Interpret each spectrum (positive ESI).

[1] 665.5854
strong (>30%): 115.0868 [C5H11N2O+] 365.3172 [C22H41N2O2+] 665.5842 [precursor]
medium (5-30%): 95.0857 [C7H11+] 116.0708 [C5H10NO2+] 324.2536 [C19H34NO3+] 350.2702 [C21H36NO3+] 352.2859 [C21H38NO3+] 383.3268 [C22H43N2O3+]
weak (<5%): 81.0703 [C6H9+] 83.0858 [C6H11+] 97.1014 [C7H13+] 141.0660 [C6H9N2O2+] 347.3067 [C22H39N2O+]
Assignment: Ion C40H77N2O5+, likely [M+H]+ of C40H76N2O5; structure open. Likely class: Carboxylic acids and derivatives. Estimated probability 0.96. Retention 13.3 min.
Structure candidates for C40H76N2O5 [M+H]+, most likely first: 0.07 CCCCCCCCC=CCCCCCCCC(=O)OC(CCCCCCCC)CCCCCCCC(=O)NC(CCCN)C(=O)O; 0.03 CCCCCCCCC=CCCCCCCCC(=O)OC(CCCCCCCCCCCCCC)CC(=O)NC(CCCN)C(=O)O (in silico); 0.90 something else

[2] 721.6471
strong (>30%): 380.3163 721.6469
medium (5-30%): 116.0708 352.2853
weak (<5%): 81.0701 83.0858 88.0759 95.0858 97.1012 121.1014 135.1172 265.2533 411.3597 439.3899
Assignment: By mass alone: 121.1014 C9H13+, 116.0708 C5H10NO2+, 97.1012 C7H13+, 95.0858 C7H11+, 83.0858 C6H11+. Candidate ion formulas, none certain: C44H85N2O5+ 0.32. Retention 13.3 min.

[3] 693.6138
strong (>30%): 115.0867 [C5H11N2O+] 129.1023 [C6H13N2O+] 693.6140 [precursor]
medium (5-30%): 84.0810 [C5H10N+] 116.0707 [C5H10NO2+] 352.2842 [C21H38NO3+] 379.3334 [C23H43N2O2+] 393.3503 411.3593 [C24H47N2O3+]
weak (<5%): 83.0858 [C6H11+] 97.1014 [C7H13+] 147.1136 [C6H15N2O2+] 380.3179 [C23H42NO3+] 397.3450
Assignment: Ion C42H81N2O5+, likely [M+H]+ of C42H80N2O5; structure open. Likely class: Carboxylic acids and derivatives. Estimated probability 0.91. Retention 13.3 min.
Structure candidates for C42H80N2O5 [M+H]+, most likely first: 0.14 CCCCCCCCC=CCCCCCCCC(=O)OC(CCCCCCCCCC)CCCCCCCC(=O)NC(CCCN)C(=O)O; 0.07 CCCCCCCCC=CCCCCCCCC(=O)OC(CCCCCCCCCCCCCCCC)CC(=O)NC(CCCN)C(=O)O (in silico); 0.05 CCCCCCCCCCCCCCCC(CC(=O)NC(CCCN)C(=O)O)OC(=O)CCCCCCCCCC1CC1CCCCCC; 0.74 something else

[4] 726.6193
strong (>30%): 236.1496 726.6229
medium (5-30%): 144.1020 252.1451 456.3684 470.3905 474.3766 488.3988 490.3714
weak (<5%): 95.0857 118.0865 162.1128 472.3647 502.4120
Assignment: By mass alone: 162.1128 C7H16NO3+, 144.1020 C7H14NO2+, 118.0865 C5H12NO2+. Retention 13.3 min.

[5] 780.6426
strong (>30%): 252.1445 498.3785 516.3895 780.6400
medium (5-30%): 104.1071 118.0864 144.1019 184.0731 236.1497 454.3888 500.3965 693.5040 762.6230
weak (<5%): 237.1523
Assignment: By mass alone: 144.1019 C7H14NO2+, 118.0864 C5H12NO2+, 104.1071 C5H14NO+. Commonly read as 104.1071 (choline), though other structures fit. Retention 13.3 min.

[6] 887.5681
strong (>30%): 551.2657 [C33H35N4O4+] 610.2796 [C35H38N4O6+•] 611.2857
medium (5-30%): 477.2295 478.2348 [C27H32N3O5+] 479.2447 494.2684 [C33H36NO3+] 535.2756 537.2469 581.2399 [C33H33N4O6+] 887.5616 [precursor]
weak (<5%): 464.2233 521.2199 578.2538
Assignment: Ion C55H75N4O6+, likely [M+H]+ of C55H74N4O6; structure open. Likely class: Tetrapyrroles and derivatives. Estimated probability 0.73. Retention 13.4 min.

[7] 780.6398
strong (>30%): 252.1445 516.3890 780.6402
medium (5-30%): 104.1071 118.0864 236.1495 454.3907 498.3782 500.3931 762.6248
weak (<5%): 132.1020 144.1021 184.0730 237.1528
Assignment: By mass alone: 144.1021 C7H14NO2+, 132.1020 C6H14NO2+, 118.0864 C5H12NO2+, 104.1071 C5H14NO+. Commonly read as 104.1071 (choline), though other structures fit. Retention 13.4 min.

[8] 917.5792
strong (>30%): 503.2446 521.2551 552.2734 565.2452 [C33H33N4O5+] 579.2608 [C34H35N4O5+] 607.2557 [C35H35N4O6+] 639.2819 [C36H39N4O7+] 885.5530 [C55H73N4O6+ (loss of CH4O)] 917.5793 [precursor]
medium (5-30%): 465.2289 479.2452 547.2342 [C33H31N4O4+] 580.2700 [C36H38NO6+] 606.2480 [C37H36NO7+]
Assignment: Tentative composition C56H77N4O7+. Estimated probability 0.54. Retention 13.4 min.
Structure candidates for C56H76N4O7 [M+H]+, most likely first: 0.27 C=Cc1c(C)c2cc3nc(c4c5nc(cc6[nH]c(cc1[nH]2)c(C)c6CC)C(C)=C5C(=O)OC4(OC)C(=O)OC)C(CCC(=O)OCC=C(C)CCCC(C)CCCC(C)CCCC(C)C)C3C; 0.04 C=Cc1c2[nH]c(c1C)C=C1N=C(C(=C(O)C(=O)OC)C3=NC(=CC4=NC(=C2)C(C)=C4CC)C(C)=C3C(=O)OC)C(CCC(=O)OCC=C(C)CCCC(C)CCCC(C)CCCC(C)C)C1C; 0.69 something else

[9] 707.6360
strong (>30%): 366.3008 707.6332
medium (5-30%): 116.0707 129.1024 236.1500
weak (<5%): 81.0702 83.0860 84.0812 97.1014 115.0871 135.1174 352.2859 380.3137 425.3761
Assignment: By mass alone: 135.1174 C10H15+, 129.1024 C6H13N2O+, 116.0707 C5H10NO2+, 115.0871 C5H11N2O+, 97.1014 C7H13+, 84.0812 C5H10N+, 83.0860 C6H11+, 81.0702 C6H9+. Retention 13.4 min.

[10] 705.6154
strong (>30%): 378.3009 [C23H40NO3+] 705.6155 [precursor]
medium (5-30%): 95.0856 [C7H11+] 115.0868 [C5H11N2O+] 116.0708 [C5H10NO2+] 364.2859 [C22H38NO3+]
weak (<5%): 81.0702 [C6H9+] 83.0857 [C6H11+] 97.1014 [C7H13+] 109.1014 [C8H13+] 263.2362 [C18H31O+] 405.3498 423.3592 [C25H47N2O3+] 437.3734 [C26H49N2O3+]
Assignment: Tentative composition C43H81N2O5+. This scan alone may not settle the call. Estimated probability 0.71. Retention 13.4 min.
Structure candidates for C43H80N2O5 [M+H]+, most likely first: 0.12 CCCCCCCCC=CCCCCCCCC(=O)OC(CCCCCCCC=CCCCCCCCC)CC(=O)NC(CCCN)C(=O)O (in silico); 0.04 CCCCCCCCC=CCCCCCCCC(=O)OC(C=CCCCCCCCC)CCCCCCCCC(=O)NC(CCCN)C(=O)O; 0.84 something else

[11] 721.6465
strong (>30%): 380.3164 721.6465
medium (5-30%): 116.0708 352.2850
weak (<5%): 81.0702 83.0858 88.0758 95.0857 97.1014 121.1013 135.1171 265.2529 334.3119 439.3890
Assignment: Candidate ion formulas, none certain: C44H85N2O5+ 0.61. Assuming C44H85N2O5+: fragments: 439.3890 C26H51N2O3+, 380.3164 C23H42NO3+, 352.2850 C21H38NO3+, 334.3119 C22H40NO+, 265.2529 C18H33O+, 116.0708 C5H10NO2+, 97.1014 C7H13+, 95.0857 C7H11+, 88.0758 C4H10NO+, 83.0858 C6H11+, 81.0702 C6H9+. Retention 13.4 min.

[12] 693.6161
strong (>30%): 115.0869 [C5H11N2O+] 129.1024 [C6H13N2O+] 693.6145 [precursor]
medium (5-30%): 84.0810 [C5H10N+] 116.0708 [C5H10NO2+] 352.2845 [C21H38NO3+] 380.3181 [C26H40N2+•] 397.3438 [C23H45N2O3+] 411.3588 [C24H47N2O3+]
weak (<5%): 83.0858 [C6H11+] 95.0857 [C7H11+] 375.3386 [C24H43N2O+] 379.3344 393.3490 [C24H45N2O2+]
Assignment: Ion C42H81N2O5+, likely [M+H]+ of C42H80N2O5; structure open. Likely class: Carboxylic acids and derivatives. Estimated probability 0.90. Retention 13.4 min.
Structure candidates for C42H80N2O5 [M+H]+, most likely first: 0.14 CCCCCCCCC=CCCCCCCCC(=O)OC(CCCCCCCCCC)CCCCCCCC(=O)NC(CCCN)C(=O)O; 0.07 CCCCCCCCC=CCCCCCCCC(=O)OC(CCCCCCCCCCCCCCCC)CC(=O)NC(CCCN)C(=O)O (in silico); 0.05 CCCCCCCCCCCCCCCC(CC(=O)NC(CCCN)C(=O)O)OC(=O)CCCCCCCCCC1CC1CCCCCC; 0.74 something else

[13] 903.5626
strong (>30%): 503.2452 537.2504 [C32H33N4O4+] 538.2582 [C34H36NO5+] 565.2446 [C33H33N4O5+] 607.2573 [C35H35N4O6+] 625.2667 [C35H37N4O7+] 885.5540 [C55H73N4O6+ (loss of H2O)] 903.5651 [precursor]
medium (5-30%): 451.2138 465.2286 493.2602 521.2553 547.2338 [C33H31N4O4+] 581.2765 [C34H37N4O5+]
Assignment: Ion C55H75N4O7+, likely [M+H]+ of C55H74N4O7; structure open. Likely class: Tetrapyrroles and derivatives. Estimated probability 0.73. Retention 13.4 min.
Structure candidates for C55H74N4O7 [M+H]+, most likely first: 0.37 C=Cc1c(C)c2cc3nc(c4c5nc(cc6[nH]c(cc1[nH]2)c(C)c6CC)C(C)=C5C(=O)OC4(O)C(=O)OC)C(CCC(=O)OCC=C(C)CCCC(C)CCCC(C)CCCC(C)C)C3C; 0.63 something else

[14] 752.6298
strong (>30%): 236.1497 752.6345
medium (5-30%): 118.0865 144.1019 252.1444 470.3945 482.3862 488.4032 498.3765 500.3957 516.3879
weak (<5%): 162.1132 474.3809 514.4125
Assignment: By mass alone: 144.1019 C7H14NO2+, 118.0865 C5H12NO2+. Retention 13.4 min.

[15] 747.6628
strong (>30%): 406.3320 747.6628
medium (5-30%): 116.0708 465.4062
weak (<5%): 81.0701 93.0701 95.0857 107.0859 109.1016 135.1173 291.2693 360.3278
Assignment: By mass alone: 116.0708 C5H10NO2+, 109.1016 C8H13+, 95.0857 C7H11+, 81.0701 C6H9+. Candidate ion formulas, none certain: C46H87N2O5+ 0.30. Retention 13.4 min.

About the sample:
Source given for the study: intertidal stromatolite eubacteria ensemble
Acquired on: Q Exactive
Preparation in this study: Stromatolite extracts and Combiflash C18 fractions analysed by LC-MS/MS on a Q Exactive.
Flag: 10
Setting: intertidal pool
Material: stromatolite
Dataset: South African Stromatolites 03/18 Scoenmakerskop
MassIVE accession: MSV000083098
